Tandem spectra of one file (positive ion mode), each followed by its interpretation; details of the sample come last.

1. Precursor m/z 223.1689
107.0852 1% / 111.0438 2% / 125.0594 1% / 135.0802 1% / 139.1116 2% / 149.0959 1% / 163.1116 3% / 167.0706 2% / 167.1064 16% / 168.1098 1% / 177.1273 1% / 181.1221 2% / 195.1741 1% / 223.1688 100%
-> Ion C14H23O2+, likely [M+H]+ of C14H22O2; structure open. Retention 801 s.
Annotated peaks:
- 107.0852 C8H11+ (loss of C6H12O2)
- 111.0438 C6H7O2+ (loss of C8H16)
- 125.0594 C7H9O2+ (loss of C7H14)
- 135.0802 C9H11O+ (loss of C5H12O)
- 139.1116 C9H15O+ (loss of C5H8O)
- 149.0959 C10H13O+ (loss of C4H10O)
- 163.1116 C11H15O+ (loss of C3H8O)
- 167.1064 C10H15O2+ (loss of C4H8)
- 177.1273 C12H17O+ (loss of C2H6O)
- 181.1221 C11H17O2+ (loss of C3H6)
- 195.1741 C13H23O+ (loss of CO)
- 223.1688 C14H23O2+ (precursor)

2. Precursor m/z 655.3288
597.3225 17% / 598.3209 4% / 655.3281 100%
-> Ion C31H52NaO13+, likely [M+Na]+ of C31H52O13; structure open. This scan alone may not settle the call. Retention 811 s.
Annotated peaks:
- 597.3225 C29H50NaO11+ (loss of C2H2O2)
- 655.3281 C31H52NaO13+ (precursor)

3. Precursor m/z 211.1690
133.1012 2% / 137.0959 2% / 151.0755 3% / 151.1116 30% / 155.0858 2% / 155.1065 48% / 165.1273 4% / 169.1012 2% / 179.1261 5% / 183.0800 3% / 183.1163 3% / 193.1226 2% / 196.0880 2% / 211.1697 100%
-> Ion C13H23O2+, likely [M+H]+ of C13H22O2; structure open. Retention 811 s.
Annotated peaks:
- 133.1012 C10H13+ (loss of C3H10O2)
- 137.0959 C9H13O+ (loss of C4H10O)
- 151.1116 C10H15O+ (loss of C3H8O)
- 155.1065 C9H15O2+ (loss of C4H8)
- 165.1273 C11H17O+ (loss of C2H6O)
- 211.1697 C13H23O2+ (precursor)

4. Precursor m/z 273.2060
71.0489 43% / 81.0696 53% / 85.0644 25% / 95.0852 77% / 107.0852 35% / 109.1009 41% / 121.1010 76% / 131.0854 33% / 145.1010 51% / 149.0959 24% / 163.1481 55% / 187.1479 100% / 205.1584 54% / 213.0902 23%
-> Tentatively the lipid FA 14:1;O2 methyl ester (C15H28O4, [M+H]+). Retention 812 s.
Annotated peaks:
- 71.0489 C4H7O+
- 81.0696 C6H9+ (loss of C9H20O4)
- 85.0644 C5H9O+ (loss of C10H20O3)
- 95.0852 C7H11+ (loss of C8H18O4)
- 107.0852 C8H11+ (loss of C7H18O4)
- 109.1009 C8H13+ (loss of C7H16O4)
- 121.1010 C9H13+ (loss of C6H16O4)
- 131.0854 C10H11+ (loss of C5H18O4)
- 145.1010 C11H13+ (loss of C4H16O4)
- 149.0959 C10H13O+ (loss of C5H16O3)
- 163.1481 C12H19+ (loss of C3H10O4)
- 187.1479 C14H19+ (loss of CH10O4)
- 205.1584 C14H21O+ (loss of CH8O3)

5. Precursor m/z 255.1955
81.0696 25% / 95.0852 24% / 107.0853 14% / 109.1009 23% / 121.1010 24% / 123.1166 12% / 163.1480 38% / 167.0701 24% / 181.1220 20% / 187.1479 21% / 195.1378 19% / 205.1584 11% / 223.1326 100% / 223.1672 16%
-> Ion formula C15H27O3+; adduct and structure open. Retention 812 s.
Annotated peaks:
- 81.0696 C6H9+ (loss of C9H18O3)
- 95.0852 C7H11+ (loss of C8H16O3)
- 107.0853 C8H11+ (loss of C7H16O3)
- 109.1009 C8H13+ (loss of C7H14O3)
- 121.1010 C9H13+ (loss of C6H14O3)
- 123.1166 C9H15+ (loss of C6H12O3)
- 163.1480 C12H19+ (loss of C3H8O3)
- 181.1220 C11H17O2+ (loss of C4H10O)
- 187.1479 C14H19+ (loss of CH8O3)
- 195.1378 C12H19O2+ (loss of C3H8O)
- 205.1584 C14H21O+ (loss of CH6O2)

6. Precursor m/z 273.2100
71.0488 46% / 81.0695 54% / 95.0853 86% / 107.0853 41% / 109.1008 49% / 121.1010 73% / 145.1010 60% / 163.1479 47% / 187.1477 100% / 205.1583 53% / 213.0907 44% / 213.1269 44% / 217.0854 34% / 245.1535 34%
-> Low-mass fragments fit 109.1008 C8H13+, 95.0853 C7H11+, 81.0695 C6H9+, 71.0488 C4H7O+. Formula: undetermined. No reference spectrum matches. Retention 814 s.

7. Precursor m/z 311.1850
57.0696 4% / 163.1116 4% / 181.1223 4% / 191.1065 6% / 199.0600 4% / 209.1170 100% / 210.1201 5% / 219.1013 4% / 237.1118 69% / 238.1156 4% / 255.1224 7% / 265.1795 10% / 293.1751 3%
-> Ion C17H27O5+, likely [M+H]+ of C17H26O5; structure open. Retention 816 s.
Annotated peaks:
- 57.0696 C4H9+
- 191.1065 C12H15O2+ (loss of C5H12O3)
- 199.0600 C9H11O5+ (loss of C8H16)
- 209.1170 C12H17O3+ (loss of C5H10O2)
- 237.1118 C13H17O4+ (loss of C4H10O)
- 255.1224 C13H19O5+ (loss of C4H8)
- 265.1795 C16H25O3+ (loss of CH2O2)

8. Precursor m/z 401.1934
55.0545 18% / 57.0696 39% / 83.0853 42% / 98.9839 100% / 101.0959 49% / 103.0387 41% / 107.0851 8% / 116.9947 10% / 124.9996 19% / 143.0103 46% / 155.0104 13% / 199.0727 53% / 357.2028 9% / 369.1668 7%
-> Formula candidates: C16H34O9P+, score 0.76; C21H30NaO6+, score 0.19. If right, neutral C16H33O9P, [M+H]+. Under C16H34O9P+: assigned ions: 369.1668 C15H30O8P+, 357.2028 C15H34O7P+, 199.0727 C6H16O5P+, 155.0104 C3H8O5P+, 143.0103 C2H8O5P+, 124.9996 C2H6O4P+, 107.0851 C8H11+, 103.0387 C4H7O3+, 101.0959 C6H13O+, 98.9839 H4O4P+, 83.0853 C6H11+, 57.0696 C4H9+, 55.0545 C4H7+. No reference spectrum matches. Retention 820 s.

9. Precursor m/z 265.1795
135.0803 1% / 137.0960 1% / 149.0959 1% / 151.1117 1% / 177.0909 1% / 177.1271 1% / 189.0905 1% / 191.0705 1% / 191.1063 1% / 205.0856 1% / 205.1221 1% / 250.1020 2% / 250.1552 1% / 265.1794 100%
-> Ion formula C16H25O3+; adduct and structure open. Retention 825 s.
Annotated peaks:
- 135.0803 C9H11O+ (loss of C7H14O2)
- 137.0960 C9H13O+ (loss of C7H12O2)
- 149.0959 C10H13O+ (loss of C6H12O2)
- 151.1117 C10H15O+ (loss of C6H10O2)
- 177.0909 C11H13O2+ (loss of C5H12O)
- 177.1271 C12H17O+ (loss of C4H8O2)
- 191.1063 C12H15O2+ (loss of C4H10O)
- 205.1221 C13H17O2+ (loss of C3H8O)
- 250.1552 C15H22O3+•
- 265.1794 C16H25O3+ (precursor)

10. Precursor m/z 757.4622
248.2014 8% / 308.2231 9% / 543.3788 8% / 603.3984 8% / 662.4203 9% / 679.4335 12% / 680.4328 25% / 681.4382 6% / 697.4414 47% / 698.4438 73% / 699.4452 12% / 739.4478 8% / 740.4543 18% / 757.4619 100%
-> Tentative composition C42H65N2O10+. This scan alone may not settle the call. Retention 829 s.

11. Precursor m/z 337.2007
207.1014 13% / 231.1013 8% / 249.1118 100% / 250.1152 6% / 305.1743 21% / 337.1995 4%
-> Ion C19H29O5+, likely [M+H]+ of C19H28O5; structure open. Retention 833 s.
Annotated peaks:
- 207.1014 C12H15O3+ (loss of C7H14O2)
- 249.1118 C14H17O4+ (loss of C5H12O)
- 305.1743 C18H25O4+ (loss of CH4O)
- 337.1995 C19H29O5+ (precursor)

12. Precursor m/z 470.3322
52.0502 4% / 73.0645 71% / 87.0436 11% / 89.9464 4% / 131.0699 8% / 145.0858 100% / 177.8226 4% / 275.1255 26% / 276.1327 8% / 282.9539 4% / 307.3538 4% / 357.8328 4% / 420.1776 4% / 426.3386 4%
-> Low-mass fragments fit 145.0858 C7H13O3+, 131.0699 C6H11O3+, 87.0436 C4H7O2+, 73.0645 C4H9O+. Formula candidates: C22H48NO9+, score 0.31. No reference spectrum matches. Retention 840 s.

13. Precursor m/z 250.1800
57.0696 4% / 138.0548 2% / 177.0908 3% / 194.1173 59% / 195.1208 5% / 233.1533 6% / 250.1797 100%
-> [M+H]+ of C15H23NO2; best candidate, uncertain: 3,5-ditert-butyl-4-hydroxybenzamide, CC(C)(C)c1cc(C(N)=O)cc(C(C)(C)C)c1O. Likely class: Benzene and substituted derivatives. Retention 851 s.
Structure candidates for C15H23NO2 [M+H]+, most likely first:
- 3,5-ditert-butyl-4-hydroxybenzamide, CC(C)(C)c1cc(C(N)=O)cc(C(C)(C)C)c1O: 61%
- 2,3-ditert-butyl-4-hydroxybenzamide, CC(C)(C)c1c(O)ccc(C(N)=O)c1C(C)(C)C: 4%
- other: 35%
Annotated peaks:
- 57.0696 C4H9+ (loss of C11H15NO2)
- 138.0548 C7H8NO2+ (loss of C8H16)
- 177.0908 C11H13O2+ (loss of C4H11N)
- 194.1173 C11H16NO2+ (loss of C4H8)
- 233.1533 C15H21O2+ (loss of NH3)
- 250.1797 C15H24NO2+ (precursor)

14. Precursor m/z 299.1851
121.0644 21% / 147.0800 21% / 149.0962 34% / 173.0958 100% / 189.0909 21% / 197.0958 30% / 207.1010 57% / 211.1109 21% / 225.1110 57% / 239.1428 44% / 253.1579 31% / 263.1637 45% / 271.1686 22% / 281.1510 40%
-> Probably not a sample metabolite as such: calcium adduct ion, CaC11H30N3O2Na+. Retention 863 s.

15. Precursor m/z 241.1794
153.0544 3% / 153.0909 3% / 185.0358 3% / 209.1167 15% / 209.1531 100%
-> Ion C14H25O3+, likely [M+H]+ of C14H24O3; structure open. Retention 869 s.
Annotated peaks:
- 209.1531 C13H21O2+ (loss of CH4O)

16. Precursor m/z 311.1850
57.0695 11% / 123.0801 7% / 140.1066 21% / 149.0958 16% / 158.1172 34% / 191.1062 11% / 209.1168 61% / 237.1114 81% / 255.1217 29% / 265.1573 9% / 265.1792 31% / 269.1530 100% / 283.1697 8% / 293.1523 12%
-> Tentative composition C17H27O5+. Retention 870 s.
Annotated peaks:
- 57.0695 C4H9+
- 123.0801 C8H11O+ (loss of C9H16O4)
- 149.0958 C10H13O+ (loss of C7H14O4)
- 191.1062 C12H15O2+ (loss of C5H12O3)
- 209.1168 C12H17O3+ (loss of C5H10O2)
- 237.1114 C13H17O4+ (loss of C4H10O)
- 255.1217 C13H19O5+ (loss of C4H8)
- 265.1792 C16H25O3+ (loss of CH2O2)

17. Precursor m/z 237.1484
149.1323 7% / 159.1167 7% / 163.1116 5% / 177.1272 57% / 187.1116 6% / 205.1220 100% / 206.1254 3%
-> Ion C14H21O3+, likely [M+H]+ of C14H20O3; structure open. Retention 875 s.
Annotated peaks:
- 149.1323 C11H17+ (loss of C3H4O3)
- 159.1167 C12H15+ (loss of C2H6O3)
- 163.1116 C11H15O+ (loss of C3H6O2)
- 177.1272 C12H17O+ (loss of C2H4O2)
- 187.1116 C13H15O+ (loss of CH6O2)
- 205.1220 C13H17O2+ (loss of CH4O)

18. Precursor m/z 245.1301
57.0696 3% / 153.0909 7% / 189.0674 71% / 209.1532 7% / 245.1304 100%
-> Tentative composition C13H22ClO2+. Retention 876 s.
Structure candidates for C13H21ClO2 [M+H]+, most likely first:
- tert-butyl 2-chloro-3-cyclohexylprop-2-enoate, CC(C)(C)OC(=O)C(Cl)=CC1CCCCC1: 20%
- tert-butyl 7-chloro-4-ethylhept-2-ynoate, CCC(C#CC(=O)OC(C)(C)C)CCCCl: 5%
- other: 75%
Annotated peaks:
- 57.0696 C4H9+ (loss of C9H13ClO2)
- 153.0909 C9H13O2+ (loss of C4H9Cl)
- 189.0674 C9H14ClO2+ (loss of C4H8)
- 209.1532 C13H21O2+ (loss of HCl)
- 245.1304 C13H22ClO2+ (precursor)

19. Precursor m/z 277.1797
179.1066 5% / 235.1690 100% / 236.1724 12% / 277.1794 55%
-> Ion C17H25O3+, likely [M+H]+ of C17H24O3; structure open. Retention 880 s.
Structure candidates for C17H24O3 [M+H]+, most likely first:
- (3,6-ditert-butyl-2-formylphenyl) acetate, CC(=O)Oc1c(C(C)(C)C)ccc(C(C)(C)C)c1C=O: 9%
- (2,6-ditert-butyl-4-formylphenyl) acetate, CC(=O)Oc1c(C(C)(C)C)cc(C=O)cc1C(C)(C)C: 4%
- CC(=O)OC=C1C=C(C(C)(C)C)C(=O)C(C(C)(C)C)=C1: 3%
- other: 84%
Annotated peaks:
- 179.1066 C11H15O2+ (loss of C6H10O)
- 235.1690 C15H23O2+ (loss of C2H2O)
- 277.1794 C17H25O3+ (precursor)

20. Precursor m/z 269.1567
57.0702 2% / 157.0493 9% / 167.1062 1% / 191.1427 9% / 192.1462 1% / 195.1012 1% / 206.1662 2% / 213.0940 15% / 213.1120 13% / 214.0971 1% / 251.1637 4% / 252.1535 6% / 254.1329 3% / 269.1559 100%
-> Ion C15H25O2S+, likely [M+H]+ of C15H24O2S; structure open. Likely class: Benzene and substituted derivatives. Retention 888 s.
Structure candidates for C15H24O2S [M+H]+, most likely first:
- 2,6-ditert-butyl-4-methylsulfinylphenol, CS(=O)c1cc(C(C)(C)C)c(O)c(C(C)(C)C)c1: 48%
- other: 52%
Annotated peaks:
- 57.0702 C4H9+
- 167.1062 C10H15O2+ (loss of C5H10S)
- 191.1427 C13H19O+ (loss of C2H6OS)
- 206.1662 C14H22O+•
- 213.0940 C11H17O2S+ (loss of C4H8)
- 252.1535 C15H24OS+•
- 254.1329 C14H22O2S+•
- 269.1559 C15H25O2S+ (precursor)

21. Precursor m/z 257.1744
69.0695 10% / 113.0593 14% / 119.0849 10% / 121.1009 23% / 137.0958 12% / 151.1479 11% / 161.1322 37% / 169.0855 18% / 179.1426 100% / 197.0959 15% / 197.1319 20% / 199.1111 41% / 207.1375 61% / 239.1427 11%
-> Tentatively the lipid FA 13:2;O2 methyl ester (C14H24O4, [M+H]+). Retention 889 s.
Annotated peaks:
- 69.0695 C5H9+ (loss of C9H16O4)
- 113.0593 C6H9O2+ (loss of C8H16O2)
- 119.0849 C9H11+ (loss of C5H14O4)
- 121.1009 C9H13+ (loss of C5H12O4)
- 137.0958 C9H13O+ (loss of C5H12O3)
- 151.1479 C11H19+ (loss of C3H6O4)
- 161.1322 C12H17+ (loss of C2H8O4)
- 169.0855 C9H13O3+ (loss of C5H12O)
- 179.1426 C12H19O+ (loss of C2H6O3)
- 207.1375 C13H19O2+ (loss of CH6O2)

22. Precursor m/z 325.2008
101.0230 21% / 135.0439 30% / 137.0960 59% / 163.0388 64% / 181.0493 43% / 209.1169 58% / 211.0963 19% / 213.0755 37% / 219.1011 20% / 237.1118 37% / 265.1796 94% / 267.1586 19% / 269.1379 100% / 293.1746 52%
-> Ion C18H29O5+, likely [M+H]+ of C18H28O5; structure open. Retention 901 s.
Annotated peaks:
- 101.0230 C4H5O3+
- 135.0439 C8H7O2+ (loss of C10H22O3)
- 137.0960 C9H13O+ (loss of C9H16O4)
- 163.0388 C9H7O3+ (loss of C9H22O2)
- 181.0493 C9H9O4+ (loss of C9H20O)
- 209.1169 C12H17O3+ (loss of C6H12O2)
- 211.0963 C11H15O4+ (loss of C7H14O)
- 213.0755 C10H13O5+ (loss of C8H16)
- 237.1118 C13H17O4+ (loss of C5H12O)
- 265.1796 C16H25O3+ (loss of C2H4O2)
- 267.1586 C15H23O4+ (loss of C3H6O)
- 269.1379 C14H21O5+ (loss of C4H8)
- 293.1746 C17H25O4+ (loss of CH4O)

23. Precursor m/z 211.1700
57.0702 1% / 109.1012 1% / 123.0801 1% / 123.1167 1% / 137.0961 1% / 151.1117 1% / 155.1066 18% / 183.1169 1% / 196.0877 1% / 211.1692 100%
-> Ion C13H23O2+, likely [M+H]+ of C13H22O2; structure open. Retention 910 s.
Annotated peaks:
- 123.1167 C9H15+ (loss of C4H8O2)
- 137.0961 C9H13O+ (loss of C4H10O)
- 155.1066 C9H15O2+ (loss of C4H8)
- 211.1692 C13H23O2+ (precursor)

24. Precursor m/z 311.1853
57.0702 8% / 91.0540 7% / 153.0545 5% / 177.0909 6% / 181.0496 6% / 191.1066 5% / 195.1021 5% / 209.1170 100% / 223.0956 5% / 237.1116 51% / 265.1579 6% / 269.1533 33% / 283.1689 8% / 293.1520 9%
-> Tentative composition C17H27O5+. Retention 911 s.
Structure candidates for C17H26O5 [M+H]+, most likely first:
- COCCCOc1cc(CC(C(=O)O)C(C)C)ccc1OC: 12%
- other: 88%
Annotated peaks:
- 57.0702 C4H9+
- 91.0540 C7H7+
- 153.0545 C8H9O3+ (loss of C9H18O2)
- 177.0909 C11H13O2+ (loss of C6H14O3)
- 181.0496 C9H9O4+ (loss of C8H18O)
- 191.1066 C12H15O2+ (loss of C5H12O3)
- 195.1021 C11H15O3+ (loss of C6H12O2)
- 209.1170 C12H17O3+ (loss of C5H10O2)
- 223.0956 C12H15O4+ (loss of C5H12O)
- 237.1116 C13H17O4+ (loss of C4H10O)

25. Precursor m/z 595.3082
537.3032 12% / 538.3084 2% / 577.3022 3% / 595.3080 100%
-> Ion C29H48NaO11+, likely [M+Na]+ of C29H48O11; structure open. Retention 915 s.

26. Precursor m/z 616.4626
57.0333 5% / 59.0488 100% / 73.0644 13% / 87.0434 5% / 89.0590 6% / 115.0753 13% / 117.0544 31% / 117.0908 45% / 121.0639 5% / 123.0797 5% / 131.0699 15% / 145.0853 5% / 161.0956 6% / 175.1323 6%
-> Likely PPG (10), CC(O)COC(C)COC(C)COC(C)COC(C)COC(C)COC(C)COC(C)COC(C)COC(C)CO (C30H62O11, [M+NH4]+). Likely class: Organooxygen compounds. Retention 928 s.
Structure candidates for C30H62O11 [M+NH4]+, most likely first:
- PPG (10), CC(O)COC(C)COC(C)COC(C)COC(C)COC(C)COC(C)COC(C)COC(C)COC(C)CO: 77%
- CC(O)COC(C)COC(C)COC(C)COC(C)COCC(C)OCC(C)OCC(C)OCC(C)OCC(C)O: 6%
- other: 17%
Annotated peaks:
- 57.0333 C3H5O+
- 59.0488 C3H7O+
- 73.0644 C4H9O+
- 87.0434 C4H7O2+
- 89.0590 C4H9O2+
- 115.0753 C6H11O2+
- 117.0544 C5H9O3+
- 117.0908 C6H13O2+
- 121.0639 C8H9O+
- 123.0797 C8H11O+
- 131.0699 C6H11O3+
- 145.0853 C7H13O3+
- 161.0956 C11H13O+
- 175.1323 C9H19O3+

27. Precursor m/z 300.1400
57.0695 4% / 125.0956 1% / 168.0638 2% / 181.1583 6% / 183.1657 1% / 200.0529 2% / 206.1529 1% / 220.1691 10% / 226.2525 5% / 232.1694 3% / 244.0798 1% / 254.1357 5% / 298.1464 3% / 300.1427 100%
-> Low-mass fragments fit 125.0956 C8H13O+, 57.0695 C4H9+. Formula: undetermined. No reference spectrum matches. Retention 941 s.

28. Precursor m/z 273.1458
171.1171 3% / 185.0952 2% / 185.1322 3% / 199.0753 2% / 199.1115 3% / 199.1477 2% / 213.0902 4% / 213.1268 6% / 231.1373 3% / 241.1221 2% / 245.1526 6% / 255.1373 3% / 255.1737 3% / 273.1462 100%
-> Ion C15H22NaO3+, likely [M+Na]+ of C15H22O3; structure open. This ion alone may not settle the call. Retention 942 s.
Annotated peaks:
- 171.1171 C13H15+ (loss of C2H7NaO3)
- 185.0952 C13H13O+ (loss of C2H9NaO2)
- 185.1322 C14H17+ (loss of CH5NaO3)
- 199.1115 C14H15O+ (loss of CH7NaO2)
- 199.1477 C15H19+ (loss of H3NaO3)
- 213.1268 C15H17O+ (loss of H5NaO2)
- 231.1373 C15H19O2+ (loss of H3NaO)
- 273.1462 C15H22NaO3+ (precursor)

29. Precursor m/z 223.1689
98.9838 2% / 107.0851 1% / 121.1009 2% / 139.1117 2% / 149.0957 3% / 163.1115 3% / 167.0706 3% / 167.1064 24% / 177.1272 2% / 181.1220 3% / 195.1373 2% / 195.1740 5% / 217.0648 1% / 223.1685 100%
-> Ion C14H23O2+, likely [M+H]+ of C14H22O2; structure open. Retention 942 s.
Annotated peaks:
- 107.0851 C8H11+ (loss of C6H12O2)
- 121.1009 C9H13+ (loss of C5H10O2)
- 139.1117 C9H15O+ (loss of C5H8O)
- 149.0957 C10H13O+ (loss of C4H10O)
- 163.1115 C11H15O+ (loss of C3H8O)
- 167.1064 C10H15O2+ (loss of C4H8)
- 177.1272 C12H17O+ (loss of C2H6O)
- 181.1220 C11H17O2+ (loss of C3H6)
- 195.1373 C12H19O2+ (loss of C2H4)
- 195.1740 C13H23O+ (loss of CO)
- 223.1685 C14H23O2+ (precursor)

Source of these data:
Species: Ostreopsis
Mass spectrometer: LTQ Orbitrap Elite
Extract: PPL solid phase extraction at pH 2
Material: culture supernatant
Data set: Non-targted LC-MS/MS of Ostreopsis exometabolome from culture PPL extracts and PLTX standard
